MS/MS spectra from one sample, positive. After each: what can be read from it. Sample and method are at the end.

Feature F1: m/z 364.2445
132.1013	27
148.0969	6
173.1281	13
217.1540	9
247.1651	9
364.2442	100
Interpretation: Tentative formulas, best first: C16H34N3O6+ (86% of fragment height). Fragments with one fitting formula: 173.1281 C8H17N2O2+, 132.1013 C6H14NO2+. RT 82 s.

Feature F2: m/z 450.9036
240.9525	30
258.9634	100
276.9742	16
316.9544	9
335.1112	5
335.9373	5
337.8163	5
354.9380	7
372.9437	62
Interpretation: Reads as inorganic or metal-containing ion. RT 90 s.

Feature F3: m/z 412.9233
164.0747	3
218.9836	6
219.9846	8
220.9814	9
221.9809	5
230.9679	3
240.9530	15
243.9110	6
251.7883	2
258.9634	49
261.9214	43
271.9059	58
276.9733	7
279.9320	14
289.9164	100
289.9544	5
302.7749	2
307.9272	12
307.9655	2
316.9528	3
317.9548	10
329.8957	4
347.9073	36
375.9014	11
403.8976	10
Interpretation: Reads as inorganic or metal-containing ion. RT 91 s.

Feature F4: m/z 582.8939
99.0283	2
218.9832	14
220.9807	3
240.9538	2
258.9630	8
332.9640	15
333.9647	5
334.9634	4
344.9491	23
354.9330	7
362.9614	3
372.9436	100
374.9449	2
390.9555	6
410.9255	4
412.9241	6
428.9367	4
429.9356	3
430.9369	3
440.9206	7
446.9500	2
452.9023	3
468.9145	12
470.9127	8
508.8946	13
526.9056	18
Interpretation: Reads as inorganic or metal-containing ion. RT 92 s.

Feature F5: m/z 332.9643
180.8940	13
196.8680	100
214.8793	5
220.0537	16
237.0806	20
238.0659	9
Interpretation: Reads as inorganic or metal-containing ion. A better scan would help confirm this. RT 93 s.

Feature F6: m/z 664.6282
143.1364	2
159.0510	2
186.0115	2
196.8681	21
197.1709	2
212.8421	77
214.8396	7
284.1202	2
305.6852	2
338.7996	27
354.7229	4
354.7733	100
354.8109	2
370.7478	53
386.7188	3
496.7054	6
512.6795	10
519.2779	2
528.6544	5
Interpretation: Reads as inorganic or metal-containing ion. RT 96 s.

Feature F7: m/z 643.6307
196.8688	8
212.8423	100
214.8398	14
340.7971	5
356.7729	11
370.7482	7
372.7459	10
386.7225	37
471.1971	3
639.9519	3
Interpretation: Reads as inorganic or metal-containing ion. RT 96 s.

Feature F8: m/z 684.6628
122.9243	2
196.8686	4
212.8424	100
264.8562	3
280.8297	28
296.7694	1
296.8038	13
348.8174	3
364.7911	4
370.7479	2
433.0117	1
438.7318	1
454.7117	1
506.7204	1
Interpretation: Reads as inorganic or metal-containing ion. RT 97 s.

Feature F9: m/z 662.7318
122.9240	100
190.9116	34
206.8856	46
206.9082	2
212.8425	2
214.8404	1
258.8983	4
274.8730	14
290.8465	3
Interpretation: Reads as inorganic or metal-containing ion. RT 98 s.

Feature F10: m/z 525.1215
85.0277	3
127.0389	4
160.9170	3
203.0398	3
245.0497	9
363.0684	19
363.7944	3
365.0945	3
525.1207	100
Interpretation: Ion formula probably C21H26NaO14+. This ion alone may not settle the call. RT 105 s.

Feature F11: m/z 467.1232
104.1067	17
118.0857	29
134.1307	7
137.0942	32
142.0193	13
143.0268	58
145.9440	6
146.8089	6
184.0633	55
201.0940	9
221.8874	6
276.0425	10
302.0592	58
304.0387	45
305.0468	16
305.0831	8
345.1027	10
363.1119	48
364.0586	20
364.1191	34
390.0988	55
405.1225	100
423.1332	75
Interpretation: Fragments with one fitting formula: 118.0857 C5H12NO2+, 104.1067 C5H14NO+. RT 106 s.

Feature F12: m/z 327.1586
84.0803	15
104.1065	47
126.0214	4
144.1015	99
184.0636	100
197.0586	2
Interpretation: Tentative formulas, best first: C12H27N2O6S+ (100% of fragment height). The first would be C12H26N2O6S as [M+H]+. Fragments with one fitting formula: 144.1015 C7H14NO2+, 104.1065 C5H14NO+, 84.0803 C5H10N+. RT 108 s.

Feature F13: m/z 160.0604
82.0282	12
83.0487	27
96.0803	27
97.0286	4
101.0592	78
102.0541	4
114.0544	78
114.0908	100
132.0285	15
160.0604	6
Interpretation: Likely formula C6H9NO4 ([M+H]+, ion C6H10NO4+). RT 109 s.

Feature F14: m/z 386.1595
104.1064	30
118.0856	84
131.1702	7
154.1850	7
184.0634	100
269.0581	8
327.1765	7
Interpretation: Fragments with one fitting formula: 118.0856 C5H12NO2+, 104.1064 C5H14NO+. RT 109 s.

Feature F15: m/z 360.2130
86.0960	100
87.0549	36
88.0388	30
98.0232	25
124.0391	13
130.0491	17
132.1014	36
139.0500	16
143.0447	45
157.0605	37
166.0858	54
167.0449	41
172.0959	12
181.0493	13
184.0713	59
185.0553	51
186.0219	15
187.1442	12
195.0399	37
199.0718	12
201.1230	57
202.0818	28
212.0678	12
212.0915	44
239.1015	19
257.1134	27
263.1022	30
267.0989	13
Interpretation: Fragments with one fitting formula: 166.0858 C9H12NO2+, 157.0605 C6H9N2O3+, 143.0447 C5H7N2O3+, 132.1014 C6H14NO2+, 98.0232 C4H4NO2+, 88.0388 C3H6NO2+, 87.0549 C3H7N2O+, 86.0960 C5H12N+. RT 114 s.

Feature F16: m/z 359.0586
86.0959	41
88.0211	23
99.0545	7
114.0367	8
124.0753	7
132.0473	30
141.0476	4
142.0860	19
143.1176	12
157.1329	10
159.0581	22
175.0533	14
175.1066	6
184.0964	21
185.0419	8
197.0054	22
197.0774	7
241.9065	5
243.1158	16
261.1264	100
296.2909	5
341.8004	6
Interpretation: Neutral losses: C6H10O5 to 197.0054. Fragments with one fitting formula: 157.1329 C8H17N2O+, 143.1176 C7H15N2O+, 142.0860 C7H12NO2+, 124.0753 C7H10NO+, 99.0545 C4H7N2O+, 86.0959 C5H12N+. RT 122 s.

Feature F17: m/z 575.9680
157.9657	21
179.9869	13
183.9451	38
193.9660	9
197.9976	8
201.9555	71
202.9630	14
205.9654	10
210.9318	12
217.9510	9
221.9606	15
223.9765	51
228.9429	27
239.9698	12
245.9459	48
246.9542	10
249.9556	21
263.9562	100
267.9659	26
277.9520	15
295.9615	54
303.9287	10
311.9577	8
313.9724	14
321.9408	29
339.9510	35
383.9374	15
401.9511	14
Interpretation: Reads as inorganic or metal-containing ion. RT 122 s.

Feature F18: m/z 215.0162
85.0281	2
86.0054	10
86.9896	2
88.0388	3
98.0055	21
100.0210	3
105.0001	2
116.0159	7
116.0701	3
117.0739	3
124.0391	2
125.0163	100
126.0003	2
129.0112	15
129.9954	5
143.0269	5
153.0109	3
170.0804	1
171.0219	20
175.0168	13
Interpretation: Ion formula probably C7H8ClN4S+. RT 124 s.

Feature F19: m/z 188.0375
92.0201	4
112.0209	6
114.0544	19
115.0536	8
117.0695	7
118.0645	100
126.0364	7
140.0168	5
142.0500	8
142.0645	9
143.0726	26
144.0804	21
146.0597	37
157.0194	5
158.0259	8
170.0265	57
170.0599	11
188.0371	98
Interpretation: Likely calcium adduct ion: CaC9H10NO+. RT 126 s.

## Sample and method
Sample origin: Sorghum bicolor
Mass spectrometer: Orbitrap Fusion
Study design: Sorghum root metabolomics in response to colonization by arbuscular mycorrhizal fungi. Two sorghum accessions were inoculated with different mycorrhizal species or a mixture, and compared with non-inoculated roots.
Run details: strain: accession PI29; material: root; method: HSS T3 reversed-phase LC, positive ESI, Orbitrap Fusion
Dataset: Sorghum Root Metabolomics
